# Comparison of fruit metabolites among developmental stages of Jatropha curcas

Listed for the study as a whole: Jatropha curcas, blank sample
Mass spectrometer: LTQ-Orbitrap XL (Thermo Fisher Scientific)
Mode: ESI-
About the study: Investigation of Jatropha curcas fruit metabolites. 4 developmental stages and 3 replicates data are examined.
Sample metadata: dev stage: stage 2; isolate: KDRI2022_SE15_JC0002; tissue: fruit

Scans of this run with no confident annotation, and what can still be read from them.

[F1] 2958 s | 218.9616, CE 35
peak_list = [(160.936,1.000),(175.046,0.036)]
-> Tentative composition C8H5Cl2O3-. Some main peaks are unassigned, so the spectrum may be mixed.

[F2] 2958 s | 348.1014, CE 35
peak_list = [(207.040,1.000,"C9H7N2O4-"),(304.113,0.802,"C15H18N3O2S-")]
-> [M-H]- of C16H19N3O4S; a weak lead is Ampicillin, CC1(C)SC2C(NC(=O)C(N)c3ccccc3)C(=O)N2C1C(=O)O or something close to it. This scan alone may not settle the call. (p = 0.68).
Possible structures for C16H19N3O4S [M-H]- (probability): Ampicillin, CC1(C)SC2C(NC(=O)C(N)c3ccccc3)C(=O)N2C1C(=O)O, p=68% | Penicillin T, CC1(C)SC2C(NC(=O)Cc3ccc(N)cc3)C(=O)N2C1C(=O)O, p=3% | not listed, p=29%

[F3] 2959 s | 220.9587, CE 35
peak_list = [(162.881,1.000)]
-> Tentative composition C8H5Cl2O3-. The selected precursor is its M+2 isotope peak.

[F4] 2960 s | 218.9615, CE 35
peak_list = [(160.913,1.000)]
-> Tentative composition C8H5Cl2O3-. This scan alone may not settle the call. Some main peaks are unassigned, so the spectrum may be mixed.

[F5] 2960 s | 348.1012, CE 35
peak_list = [(207.114,1.000,"C11H15N2O2-"),(304.041,0.746,"C13H10N3O4S-")]
-> [M-H]- of C16H19N3O4S; a weak lead is Ampicillin, CC1(C)SC2C(NC(=O)C(N)c3ccccc3)C(=O)N2C1C(=O)O or something close to it. This scan alone may not settle the call. (p = 0.68).
Possible structures for C16H19N3O4S [M-H]- (probability): Ampicillin, CC1(C)SC2C(NC(=O)C(N)c3ccccc3)C(=O)N2C1C(=O)O, p=68% | Penicillin T, CC1(C)SC2C(NC(=O)Cc3ccc(N)cc3)C(=O)N2C1C(=O)O, p=3% | not listed, p=29%

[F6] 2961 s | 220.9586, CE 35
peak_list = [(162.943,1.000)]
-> Tentative composition C8H5Cl2O3-. The selected precursor is its M+2 isotope peak.

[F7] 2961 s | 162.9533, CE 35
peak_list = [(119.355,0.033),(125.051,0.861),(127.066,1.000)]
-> Reads as inorganic or metal-containing ion. This scan alone may not settle the call. (p = 0.78)

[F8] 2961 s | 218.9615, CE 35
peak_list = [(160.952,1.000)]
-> Tentative composition C8H5Cl2O3-. Some main peaks are unassigned, so the spectrum may be mixed.

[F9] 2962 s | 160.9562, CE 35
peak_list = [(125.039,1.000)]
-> Tentative composition C6H3Cl2O-. Possibly formed in the source. Some main peaks are unassigned, so the spectrum may be mixed.

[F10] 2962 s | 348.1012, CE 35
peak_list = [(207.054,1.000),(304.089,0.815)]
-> [M-H]- of C16H19N3O4S; a weak lead is Ampicillin, CC1(C)SC2C(NC(=O)C(N)c3ccccc3)C(=O)N2C1C(=O)O or something close to it. This scan alone may not settle the call. (p = 0.56).
Possible structures for C16H19N3O4S [M-H]- (probability): Ampicillin, CC1(C)SC2C(NC(=O)C(N)c3ccccc3)C(=O)N2C1C(=O)O, p=56% | CC1(C)SC2CN(NC(=O)Cc3ccccc3)C(=O)N2C1C(=O)O, p=6% | Penicillin T, CC1(C)SC2C(NC(=O)Cc3ccc(N)cc3)C(=O)N2C1C(=O)O, p=6% | cephradine, CC1=C(C(=O)O)N2C(=O)C(NC(=O)C(N)C3=CCC=CC3)C2SC1, p=4% | not listed, p=28%

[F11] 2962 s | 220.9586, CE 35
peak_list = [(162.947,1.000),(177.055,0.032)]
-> Tentative composition C8H5Cl2O3-. The selected precursor is its M+2 isotope peak.

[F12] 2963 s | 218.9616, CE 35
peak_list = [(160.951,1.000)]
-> Composition C8H5Cl2O3-; not identified further. This scan alone may not settle the call. Some main peaks are unassigned, so the spectrum may be mixed.

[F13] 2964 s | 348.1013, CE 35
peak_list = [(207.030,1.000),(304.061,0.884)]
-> [M-H]- of C16H19N3O4S; a weak lead is Ampicillin, CC1(C)SC2C(NC(=O)C(N)c3ccccc3)C(=O)N2C1C(=O)O or something close to it. This scan alone may not settle the call. (p = 0.56).
Possible structures for C16H19N3O4S [M-H]- (probability): Ampicillin, CC1(C)SC2C(NC(=O)C(N)c3ccccc3)C(=O)N2C1C(=O)O, p=56% | CC1(C)SC2CN(NC(=O)Cc3ccccc3)C(=O)N2C1C(=O)O, p=6% | Penicillin T, CC1(C)SC2C(NC(=O)Cc3ccc(N)cc3)C(=O)N2C1C(=O)O, p=6% | cephradine, CC1=C(C(=O)O)N2C(=O)C(NC(=O)C(N)C3=CCC=CC3)C2SC1, p=4% | not listed, p=28%

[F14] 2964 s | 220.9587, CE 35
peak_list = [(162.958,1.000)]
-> Tentative composition C8H5Cl2O3-. The selected precursor is its M+2 isotope peak.

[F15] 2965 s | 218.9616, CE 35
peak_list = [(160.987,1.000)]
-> Tentative composition C8H5Cl2O3-. This scan alone may not settle the call. Some main peaks are unassigned, so the spectrum may be mixed.
